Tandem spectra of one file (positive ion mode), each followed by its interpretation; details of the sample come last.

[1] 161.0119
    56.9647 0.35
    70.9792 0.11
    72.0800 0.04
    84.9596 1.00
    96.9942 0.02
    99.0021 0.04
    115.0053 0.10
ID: Likely calcium adduct ion: CaC4H9O4+. (p = 0.79). tR 110 s.

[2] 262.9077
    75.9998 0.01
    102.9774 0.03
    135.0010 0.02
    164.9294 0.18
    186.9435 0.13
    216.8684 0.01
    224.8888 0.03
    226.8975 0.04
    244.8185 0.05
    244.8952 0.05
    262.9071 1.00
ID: Reads as inorganic or metal-containing ion. This scan alone may not settle the call. (p = 0.78). tR 111 s.

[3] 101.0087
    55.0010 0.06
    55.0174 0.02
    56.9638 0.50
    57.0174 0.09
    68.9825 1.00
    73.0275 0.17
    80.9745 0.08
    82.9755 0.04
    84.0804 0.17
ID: Reads as inorganic or metal-containing ion. (p = 0.80). tR 112 s.

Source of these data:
Species: Mus musculus
MS platform: 6545 Q-TOF LC/MS
Study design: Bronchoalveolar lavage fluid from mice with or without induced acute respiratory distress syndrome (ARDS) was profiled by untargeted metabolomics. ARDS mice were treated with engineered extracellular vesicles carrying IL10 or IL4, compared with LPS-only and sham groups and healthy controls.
Treatment: untreated
Material: bronchoalveolar lavage fluid
Latitude and longitude as deposited: 40.00 N, 83.02 W
Extract: chloroform-methanol-water (1:3:1)
Health: healthy
Project: Metadata upload MSV000089900 -GNPS - Untargeted metabolomics of mice BALF (treatment of ARDS with engineered EVs) (POSITIVE mode)
